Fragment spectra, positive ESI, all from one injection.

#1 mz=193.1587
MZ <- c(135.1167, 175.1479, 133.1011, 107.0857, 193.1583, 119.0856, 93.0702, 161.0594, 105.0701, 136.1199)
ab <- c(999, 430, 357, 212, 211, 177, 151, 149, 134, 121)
annotation <- c("C10H15+ loss of C3H6O", "C13H19+ loss of H2O", "C10H13+ loss of C3H8O", "C8H11+ loss of C5H10O", "C13H21O+ (precursor)", "C9H11+ loss of C4H10O", "C7H9+", NA, "C8H9+ loss of C5H12O", NA)
C13H21O+; most likely C13H20O as [M+H]+. No structure assigned. It comes off at 212 s.
Ranked candidates for C13H20O [M+H]+: Ionone, CC(=O)C=CC1C(C)=CCCC1(C)C, p=0.10 | 1-(3-methyl-6-prop-1-en-2-ylcyclohex-2-en-1-yl)propan-2-one, C=C(C)C1CCC(C)=CC1CC(C)=O, p=0.05 | pseudoionone, CC(=O)C=CC=C(C)CCC=C(C)C, p=0.04 | none of these, p=0.81

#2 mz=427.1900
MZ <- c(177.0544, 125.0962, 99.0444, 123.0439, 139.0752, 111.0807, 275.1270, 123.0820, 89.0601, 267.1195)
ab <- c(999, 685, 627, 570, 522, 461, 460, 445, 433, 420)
Small ions: 123.0439 C7H7O2+, 111.0807 C7H11O+, 99.0444 C5H7O2+, 89.0601 C4H9O2+. Possible markers: 89.0601 (polyethylene glycol unit). It comes off at 212 s.

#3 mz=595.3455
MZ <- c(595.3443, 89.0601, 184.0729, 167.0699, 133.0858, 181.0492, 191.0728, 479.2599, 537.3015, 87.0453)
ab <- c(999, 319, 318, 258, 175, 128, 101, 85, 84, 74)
Small ions: 133.0858 C6H13O3+, 89.0601 C4H9O2+. Possible markers: 133.0858 (polyethylene glycol unit), 89.0601 (polyethylene glycol unit). It comes off at 212 s.

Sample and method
Listed for the study as a whole: Homo sapiens, environmental samples
Acquired on: Orbitrap (Q-Exactive)
Preparation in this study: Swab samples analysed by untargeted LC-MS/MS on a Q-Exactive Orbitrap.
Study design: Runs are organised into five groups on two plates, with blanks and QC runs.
Material: swab
